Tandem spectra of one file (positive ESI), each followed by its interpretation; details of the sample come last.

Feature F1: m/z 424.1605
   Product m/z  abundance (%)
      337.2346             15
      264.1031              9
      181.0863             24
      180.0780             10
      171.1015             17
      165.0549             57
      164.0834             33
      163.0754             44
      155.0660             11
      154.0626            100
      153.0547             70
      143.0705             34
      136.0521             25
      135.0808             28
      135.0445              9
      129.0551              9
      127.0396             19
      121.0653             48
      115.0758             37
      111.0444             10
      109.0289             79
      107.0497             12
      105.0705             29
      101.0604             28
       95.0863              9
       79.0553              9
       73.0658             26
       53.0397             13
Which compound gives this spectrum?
Formula candidates: C20H26NO9+, score 0.52. If C20H26NO9+: peaks explained: 264.1031 C17H14NO2+, 181.0863 C10H13O3+, 171.1015 C9H15O3+, 165.0549 C9H9O3+, 163.0754 C10H11O2+, 153.0547 C8H9O3+, 135.0808 C9H11O+, 135.0445 C8H7O2+, 129.0551 C6H9O3+, 127.0396 C6H7O3+, 121.0653 C8H9O+, 115.0758 C6H11O2+, 111.0444 C6H7O2+, 109.0289 C6H5O2+, 107.0497 C7H7O+, 105.0705 C8H9+, 101.0604 C5H9O2+, 95.0863 C7H11+, 79.0553 C6H7+, 73.0658 C4H9O+, 53.0397 C4H5+. It comes off at 8.7 min.

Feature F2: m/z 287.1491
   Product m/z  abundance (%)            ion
      287.1493             15    precursor
      217.0708             13 C9H13O6+ (loss of C5H10)
      213.0662              5
      185.0706              7
      171.0656             10     C8H11O4+
      170.0600              9
      157.0498              7      C7H9O4+
      143.0707             53
      135.1173              7      C10H15+
      133.0652             14       C9H9O+
      129.0551             21      C6H9O3+
      117.0550             18      C5H9O3+
      115.0757             11     C6H11O2+
      115.0394             11      C5H7O3+
      109.0289              8      C6H5O2+
      107.0497              7       C7H7O+
      101.0604             36      C5H9O2+
      101.0240             40      C4H5O3+
       99.0448              9      C5H7O2+
       97.1019              6       C7H13+
       95.0862              6       C7H11+
       87.0448              8      C4H7O2+
       73.0658             38       C4H9O+
       72.0899              8
       71.0866            100       C5H11+
       71.0501              7       C4H7O+
       69.0709              7        C5H9+
       57.0346              9       C3H5O+
Annotation?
Ion formula probably C14H23O6+. This spectrum alone may not be enough to confirm it. (p = 0.66). It comes off at 8.7 min.

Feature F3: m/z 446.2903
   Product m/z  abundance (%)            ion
      446.2904             17    precursor
      428.2795              8 C26H38NO4+ (loss of H2O)
      412.2842             17
      372.2610             14
      371.2579             46 C24H35O3+ (loss of C2H5NO2)
      354.2507             12
      353.2475             40 C24H33O2+ (loss of C2H7NO3)
      337.2516             18
      335.2368             29     C24H31O+
      326.2560             26
      325.2528            100     C23H33O+
      319.2430              9      C24H31+
      307.2425             10      C23H31+
      227.1434              9     C16H19O+
      211.1122             10     C15H15O+
      209.1329              9      C16H17+
      176.0444              7
      165.1275              7     C11H17O+
      147.1170             17      C11H15+
      143.0707             24
      115.0758             13     C6H11O2+
      107.0497             12       C7H7O+
      105.0704             12        C8H9+
      101.0604             18      C5H9O2+
      100.1127              9      C6H14N+
       76.0402             26     C2H6NO2+
       73.0658             12       C4H9O+
       69.0709             11        C5H9+
Annotation?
Ion formula probably C26H40NO5+. (p = 0.72). It comes off at 8.7 min.

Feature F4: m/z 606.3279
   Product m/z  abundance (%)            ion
      590.3682             10
      486.2534             12   C27H36NO7+
      484.3423             11   C30H46NO4+
      466.3307             14
      413.2866             10
      412.2846             65   C26H38NO3+
      338.2562             19
      337.2527            100     C24H33O+
      335.2360             21
      320.2459              9
      319.2423             58      C24H31+
      295.2418              9      C22H31+
      227.1779             11
      227.1430             36     C16H19O+
      218.1028              7    C9H16NO5+
      213.1638             17      C16H21+
      211.1485              7      C16H19+
      209.1325             33      C16H17+
      199.1490             11      C15H19+
      185.1326              9      C14H17+
      159.1167             10      C12H15+
      158.0812             20    C7H12NO3+
      143.0704             20
      115.0756             14     C6H11O2+
      107.0860              7       C8H11+
      101.0604             13      C5H9O2+
       76.0403             27     C2H6NO2+
       73.0657              7       C4H9O+
What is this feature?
Ion formula probably C32H48NO10+. (p = 0.52). It comes off at 8.7 min.

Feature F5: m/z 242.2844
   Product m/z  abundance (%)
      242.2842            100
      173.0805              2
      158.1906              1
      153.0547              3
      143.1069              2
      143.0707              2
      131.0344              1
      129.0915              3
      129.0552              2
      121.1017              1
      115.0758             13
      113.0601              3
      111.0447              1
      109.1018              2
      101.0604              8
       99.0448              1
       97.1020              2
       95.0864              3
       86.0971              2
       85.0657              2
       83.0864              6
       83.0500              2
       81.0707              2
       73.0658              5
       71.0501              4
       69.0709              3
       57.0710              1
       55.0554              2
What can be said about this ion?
Ion formula probably C16H36N+. This spectrum alone may not be enough to confirm it. It comes off at 8.7 min.

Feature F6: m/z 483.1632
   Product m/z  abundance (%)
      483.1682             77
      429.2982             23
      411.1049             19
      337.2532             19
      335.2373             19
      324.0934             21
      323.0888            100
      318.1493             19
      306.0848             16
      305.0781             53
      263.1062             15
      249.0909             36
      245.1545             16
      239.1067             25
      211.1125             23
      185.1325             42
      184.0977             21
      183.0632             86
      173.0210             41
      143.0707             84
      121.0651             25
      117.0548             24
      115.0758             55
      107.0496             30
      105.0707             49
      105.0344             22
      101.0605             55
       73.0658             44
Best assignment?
By mass alone: 117.0548 C5H9O3+, 105.0707 C8H9+, 101.0605 C5H9O2+, 73.0658 C4H9O+. It comes off at 8.7 min.

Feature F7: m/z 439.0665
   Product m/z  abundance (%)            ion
      439.0654              3    precursor
      423.0616              5
      422.0585             28
      421.0552            100 C22H13O9+ (loss of H2O)
      405.0606              5
      395.0659              3
      394.0637             20
      393.0601             78 C21H13O8+ (loss of CH2O2)
      261.1327              4
      243.1224              6
      193.0860              3
      143.0705             11
      121.0652              5
      115.0757             10
      105.0704              4
      101.0604              5
Annotation?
Likely formula C22H14O10 ([M+H]+, ion C22H15O10+). (p = 0.73). It comes off at 8.7 min.

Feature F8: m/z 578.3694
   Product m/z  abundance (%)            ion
      525.3412             10
      524.3376             22 C32H46NO5+ (loss of 3 H2O)
      513.2567              9
      471.2887             10
      470.2848             10
      413.2881              9
      412.2844             47   C26H38NO3+
      338.2556             22
      337.2526            100     C24H33O+
      335.2374             14
      321.1711              9    C18H25O5+
      320.2461             14
      319.2424             45
      241.1219              9    C16H17O2+
      227.1790              9      C17H23+
      227.1434             24     C16H19O+
      213.1637             11      C16H21+
      213.1277             17     C15H17O+
      209.1334             24      C16H17+
      188.0923             43    C8H14NO4+
      185.1332              8      C14H17+
      159.1172              9      C12H15+
      143.0709             12
      117.0551             20      C5H9O3+
      115.0759             16     C6H11O2+
      101.0605             19      C5H9O2+
       76.0402             13     C2H6NO2+
       73.0657              9       C4H9O+
Identity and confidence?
Ion formula probably C32H52NO8+. (p = 0.77). It comes off at 8.7 min.

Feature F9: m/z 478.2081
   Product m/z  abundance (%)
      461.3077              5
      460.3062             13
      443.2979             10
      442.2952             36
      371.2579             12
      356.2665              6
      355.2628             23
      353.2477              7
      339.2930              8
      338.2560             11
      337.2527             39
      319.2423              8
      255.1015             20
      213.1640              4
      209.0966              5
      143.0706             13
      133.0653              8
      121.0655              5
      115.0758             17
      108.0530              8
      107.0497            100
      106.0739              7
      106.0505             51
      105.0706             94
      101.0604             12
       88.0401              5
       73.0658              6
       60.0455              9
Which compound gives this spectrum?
Formula candidates: C25H33KN3O4+, score 0.63. Top candidate: [M+K]+ of C25H33N3O4. If C25H33KN3O4+: main product ions: 319.2423 C24H31+, 213.1640 C16H21+, 209.0966 C15H13O+, 133.0653 C9H9O+, 121.0655 C8H9O+, 115.0758 C6H11O2+, 107.0497 C7H7O+, 106.0505 C3H8NO3+, 105.0706 C8H9+, 101.0604 C5H9O2+, 88.0401 C3H6NO2+, 73.0658 C4H9O+, 60.0455 C2H6NO+. It comes off at 8.7 min.

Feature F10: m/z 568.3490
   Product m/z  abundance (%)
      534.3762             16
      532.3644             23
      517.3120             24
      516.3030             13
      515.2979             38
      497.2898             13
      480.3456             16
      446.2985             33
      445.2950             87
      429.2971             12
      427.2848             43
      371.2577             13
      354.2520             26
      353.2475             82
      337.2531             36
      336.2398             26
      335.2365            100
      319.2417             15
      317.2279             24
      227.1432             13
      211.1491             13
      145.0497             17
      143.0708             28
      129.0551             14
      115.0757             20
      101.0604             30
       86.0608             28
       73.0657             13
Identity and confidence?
Ion formula probably C30H50NO9+. It comes off at 8.7 min.

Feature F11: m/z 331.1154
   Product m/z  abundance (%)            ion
      331.1152             35    precursor
      221.1170             11
      189.0527             63   C9H10NaO3+
      185.1176             20    C10H17O3+
      165.0908             13    C10H13O2+
      165.0522             34   C7H10NaO3+
      143.1068             12     C8H15O2+
      143.0705             40
      135.0808              7      C9H11O+
      129.0550             33      C6H9O3+
      125.0600              7      C7H9O2+
      115.0757             41     C6H11O2+
      113.0602             28      C6H9O2+
      111.0446             17      C6H7O2+
      109.1017              7       C8H13+
      105.0705             51        C8H9+
      101.0604            100      C5H9O2+
       99.0447              8      C5H7O2+
       97.1020             13       C7H13+
       95.0864             11       C7H11+
       85.0657             11       C5H9O+
       83.0499             17       C5H7O+
       73.0658             64       C4H9O+
       71.0501             10       C4H7O+
       69.0709             15        C5H9+
       60.0454              7
       57.0710              8        C4H9+
       55.0554             11        C4H7+
What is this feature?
Ion formula probably C16H20NaO6+. (p = 0.72). It comes off at 8.7 min.

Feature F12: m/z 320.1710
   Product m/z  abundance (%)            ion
      144.0739              8
      143.0707            100
      115.0758             25     C6H11O2+
      105.0705              4
      101.0604              4      C5H9O2+
       73.0658             10       C4H9O+
Identity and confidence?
Likely formula C14H22O7 ([M+NH4]+, ion C14H26NO7+). (p = 0.85). It comes off at 8.7 min.

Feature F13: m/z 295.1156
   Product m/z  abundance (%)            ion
      295.1152             41    precursor
      251.1614             10
      251.1255             17 C12H20NaO4+ (loss of CO2)
      195.0632              9   C8H12NaO4+
      191.1073             15    C12H15O2+
      185.1179             11    C10H17O3+
      178.0603             10
      178.0329             14
      171.1022             18     C9H15O3+
      143.0706             67
      136.0762              7
      136.0621              7
      135.0807              7      C9H11O+
      121.0288              8      C7H5O2+
      115.0759             21     C6H11O2+
      109.1018              9       C8H13+
      107.0862              9       C8H11+
      107.0498             10       C7H7O+
      106.0739             11
      105.0705            100        C8H9+
      101.0605             34      C5H9O2+
       95.0864             14       C7H11+
       91.0550             18        C7H7+
       83.0499             14       C5H7O+
       81.0707              7        C6H9+
       73.0659             25       C4H9O+
       60.0455             24
       55.0553              7        C4H7+
Best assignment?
Likely formula C13H20O6 ([M+Na]+, ion C13H20NaO6+). This scan alone may not settle the call. (p = 0.71). It comes off at 8.8 min.

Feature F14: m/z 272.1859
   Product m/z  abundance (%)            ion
      272.1855             13    precursor
      254.1750             21 C14H24NO3+ (loss of H2O)
      228.1958             14 C13H26NO2+ (loss of CO2)
      208.1697             14 C13H22NO+ (loss of CH2O2 + H2O)
      179.1433             20 C12H19O+ (loss of C2H7NO3)
      173.0811             32 C8H13O4+ (loss of C6H13N)
      161.1325             28      C12H17+
      157.0861             15     C8H13O3+
      156.1467             10
      155.1431             75     C10H19O+
      155.0703             13     C8H11O3+
      151.1483              9      C11H19+
      139.0757             17     C8H11O2+
      138.1362              8
      137.1328             71      C10H17+
      111.0809             11      C7H11O+
      111.0444              9      C6H7O2+
      109.1017              9       C8H13+
      101.0604             87      C5H9O2+
      101.0241             14      C4H5O3+
       95.0863             66       C7H11+
       86.0972             28      C5H12N+
       83.0864              9       C6H11+
       81.0707             60        C6H9+
       76.0403            100     C2H6NO2+
       73.0658             52       C4H9O+
       69.0709             11        C5H9+
       67.0552             15        C5H7+
Best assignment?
A weak lead: FA 12:1;O amide of glycine, C14H25NO4, [M+H]+. (p = 0.64). It comes off at 8.8 min.

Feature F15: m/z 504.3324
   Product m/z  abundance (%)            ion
      504.3271             16
      487.3238             32
      486.3213            100 C29H44NO5+ (loss of H2O)
      468.3127             20 C29H42NO4+ (loss of 2 H2O)
      434.1026             15
      412.2848             14 C26H38NO3+ (loss of C3H8O3)
      355.2633             29    C24H35O2+
      339.0506             20
      338.2567             18
      337.2526             78     C24H33O+
      336.1603             11
      319.2422             20
      241.1225             13    C16H17O2+
      213.1635             11      C16H21+
      213.1284             19     C15H17O+
      211.1123             10     C15H15O+
      196.0601             11    C9H10NO4+
      185.1328             14      C14H17+
      175.1234             92
      171.0652             13     C8H11O4+
      159.1171             11      C12H15+
      143.0706             21
      132.0659             62    C5H10NO3+
      129.0549             11      C6H9O3+
      115.0760             22     C6H11O2+
      105.0706             13        C8H9+
      101.0605             29      C5H9O2+
       73.0658             15       C4H9O+
Identity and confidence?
Likely formula C29H45NO6 ([M+H]+, ion C29H46NO6+). Likely class: Steroids and steroid derivatives. (p = 0.71). It comes off at 8.8 min.

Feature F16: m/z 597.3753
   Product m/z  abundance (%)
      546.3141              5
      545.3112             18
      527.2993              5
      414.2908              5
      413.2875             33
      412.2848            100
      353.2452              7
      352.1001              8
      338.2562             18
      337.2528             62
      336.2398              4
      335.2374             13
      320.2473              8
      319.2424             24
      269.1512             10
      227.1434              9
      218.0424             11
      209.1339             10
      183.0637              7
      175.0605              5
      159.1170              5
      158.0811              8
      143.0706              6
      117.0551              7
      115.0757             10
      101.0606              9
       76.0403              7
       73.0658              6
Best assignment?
By mass alone: 117.0551 C5H9O3+, 101.0606 C5H9O2+, 76.0403 C2H6NO2+, 73.0658 C4H9O+. It comes off at 8.8 min.

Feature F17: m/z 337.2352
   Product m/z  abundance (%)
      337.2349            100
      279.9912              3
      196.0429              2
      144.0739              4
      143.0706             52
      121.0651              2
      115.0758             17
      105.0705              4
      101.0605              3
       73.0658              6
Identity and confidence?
By mass alone: 105.0705 C8H9+, 101.0605 C5H9O2+, 73.0658 C4H9O+. Formula candidates: C20H33O4+, score 0.34. It comes off at 8.8 min.

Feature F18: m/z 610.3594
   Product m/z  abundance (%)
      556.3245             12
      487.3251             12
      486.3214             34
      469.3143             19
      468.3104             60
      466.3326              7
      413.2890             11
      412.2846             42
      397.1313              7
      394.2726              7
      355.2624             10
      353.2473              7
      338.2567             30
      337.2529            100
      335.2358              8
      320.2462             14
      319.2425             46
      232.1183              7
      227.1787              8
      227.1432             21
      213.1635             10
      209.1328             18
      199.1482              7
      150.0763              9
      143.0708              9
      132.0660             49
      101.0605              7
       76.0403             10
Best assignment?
By mass alone: 132.0660 C5H10NO3+, 101.0605 C5H9O2+, 76.0403 C2H6NO2+. It comes off at 8.8 min.

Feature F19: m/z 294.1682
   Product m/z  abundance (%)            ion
      294.1678            100    precursor
      267.1381              4
      251.1622              5 C13H24NaO3+ (loss of HNCO)
      251.1258              7 C12H20NaO4+ (loss of C2H5N)
      207.1175              4
      191.1075              6    C12H15O2+
      185.1179              7    C10H17O3+
      178.0853              6  C8H13NNaO2+
      178.0327             14
      171.1017             16     C9H15O3+
      164.0706              5
      144.0738              5
      143.0707             53
      136.0760              5     C8H10NO+
      135.0805              4      C9H11O+
      121.1021              6       C9H13+
      121.0289              7      C7H5O2+
      115.0757             23     C6H11O2+
      107.0863              5       C8H11+
      106.0739              6
      105.0706             86        C8H9+
      101.0605             22      C5H9O2+
       97.1019              6       C7H13+
       95.0863              5       C7H11+
       91.0551              7        C7H7+
       73.0658             18       C4H9O+
       69.0708              4        C5H9+
       60.0455             37      C2H6NO+
Annotation?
A weak lead: FA 12:1;O amide of glycine, C14H25NO4, [M+Na]+. Another ion of the same compound would help confirm this. (p = 0.54). It comes off at 8.8 min.

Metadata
Organism or sample type: Fusarium fujikuroi
Instrument: Q Exactive
Treatment: conditioned medium of R. solanacearum ΔrmyA mutant (no ralsolamycin)
Medium: high-nitrogen ICI medium (60 mM NH4NO3)
Material: culture extract
Data set: Fusarium
Accession: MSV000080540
